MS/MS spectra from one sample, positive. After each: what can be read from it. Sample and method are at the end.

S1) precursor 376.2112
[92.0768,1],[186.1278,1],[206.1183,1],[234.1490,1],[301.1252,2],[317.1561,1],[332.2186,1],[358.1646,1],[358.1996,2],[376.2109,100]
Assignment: Tentative composition C21H30NO5+. RT = 4.4 min

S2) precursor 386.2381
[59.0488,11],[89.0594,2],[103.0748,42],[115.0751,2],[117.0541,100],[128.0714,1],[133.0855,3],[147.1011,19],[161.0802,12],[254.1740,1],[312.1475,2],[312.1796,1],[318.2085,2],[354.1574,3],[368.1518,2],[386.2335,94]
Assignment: Ranked ion formulas (unconfirmed): C16H36NO9+, score 0.80. If C16H36NO9+: fragment formulas: 161.0802 C7H13O4+, 147.1011 C7H15O3+, 117.0541 C5H9O3+, 103.0748 C5H11O2+, 59.0488 C3H7O+. RT = 4.4 min

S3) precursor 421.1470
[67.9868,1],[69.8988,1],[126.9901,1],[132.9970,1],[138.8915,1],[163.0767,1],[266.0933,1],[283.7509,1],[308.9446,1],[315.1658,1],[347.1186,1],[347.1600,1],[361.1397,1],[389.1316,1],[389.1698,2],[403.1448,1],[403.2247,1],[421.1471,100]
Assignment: Tentative composition C16H30KO10+. This ion alone may not settle the call. RT = 4.5 min

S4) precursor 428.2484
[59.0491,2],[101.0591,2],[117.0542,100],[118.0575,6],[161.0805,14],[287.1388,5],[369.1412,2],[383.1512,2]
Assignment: Tentatively CCOC(=O)CCOCCOCCOCCOCCOCCOCC(=O)OC (C18H34O10, [M+NH4]+). (p = 0.51). RT = 4.5 min.
Chance of each structure for C18H34O10 [M+NH4]+: CCOC(=O)CCOCCOCCOCCOCCOCCOCC(=O)OC, p=0.51; other, p=0.49
Peak formulas, by exact mass: 117.0542: C5H9O3+; 161.0805: C7H13O4+

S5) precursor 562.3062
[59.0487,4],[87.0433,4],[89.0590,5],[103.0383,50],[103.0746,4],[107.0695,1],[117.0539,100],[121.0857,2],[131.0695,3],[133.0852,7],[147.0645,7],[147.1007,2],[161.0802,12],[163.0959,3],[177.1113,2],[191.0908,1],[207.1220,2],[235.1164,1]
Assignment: Tentatively COC(=O)COCCOCCOCCOCCOCCOCCOCCOCCOCCOCC(=O)O (C23H44O14, [M+NH4]+). Class: Carboxylic acids and derivatives. (p = 0.63). RT = 4.5 min.
Chance of each structure for C23H44O14 [M+NH4]+: COC(=O)COCCOCCOCCOCCOCCOCCOCCOCCOCCOCC(=O)O, p=0.63; other, p=0.37
Peak formulas, by exact mass: 89.0590: C4H9O2+; 103.0383: C4H7O3+; 103.0746: C5H11O2+; 117.0539: C5H9O3+; 133.0852: C6H13O3+; 147.0645: C6H11O4+; 161.0802: C7H13O4+

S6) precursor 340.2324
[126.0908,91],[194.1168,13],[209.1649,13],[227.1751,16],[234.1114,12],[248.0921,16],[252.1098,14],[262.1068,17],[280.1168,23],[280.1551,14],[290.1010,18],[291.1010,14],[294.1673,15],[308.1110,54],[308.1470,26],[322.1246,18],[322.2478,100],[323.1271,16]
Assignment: Fragments with one fitting formula: 126.0908 C7H12NO+. RT = 4.6 min

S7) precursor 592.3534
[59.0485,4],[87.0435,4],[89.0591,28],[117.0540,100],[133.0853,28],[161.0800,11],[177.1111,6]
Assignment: Likely COC(=O)COCCOCCOCCOCCOCCOCCOCCOCCOCCOCCOCCO (C25H50O14, [M+NH4]+). Class: Carboxylic acids and derivatives. (p = 0.74). RT = 4.6 min.
Chance of each structure for C25H50O14 [M+NH4]+: COC(=O)COCCOCCOCCOCCOCCOCCOCCOCCOCCOCCOCCO, p=0.74; other, p=0.26
Peak formulas, by exact mass: 87.0435: C4H7O2+; 89.0591: C4H9O2+ (piece *CCOCCO); 117.0540: C5H9O3+; 133.0853: C6H13O3+ (piece *CCOCCOCCO); 161.0800: C7H13O4+; 177.1111: C8H17O4+ (piece *CCOCCOCCOCCO)

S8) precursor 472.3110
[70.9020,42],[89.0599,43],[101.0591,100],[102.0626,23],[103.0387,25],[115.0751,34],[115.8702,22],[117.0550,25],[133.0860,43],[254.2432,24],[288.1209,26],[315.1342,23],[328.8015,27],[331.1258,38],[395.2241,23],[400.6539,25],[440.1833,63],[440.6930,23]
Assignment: Tentative composition C21H46NO10+. A better scan would help confirm this. RT = 4.7 min

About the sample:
Source given for the study: environmental samples
Acquired on: LTQ Orbitrap Elite
Setting: surf zone
Extract: PPL solid-phase extraction
Latitude and longitude as deposited: 32.63 N, 117.14 W
Method: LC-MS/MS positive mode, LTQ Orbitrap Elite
Material: seawater or river water
Data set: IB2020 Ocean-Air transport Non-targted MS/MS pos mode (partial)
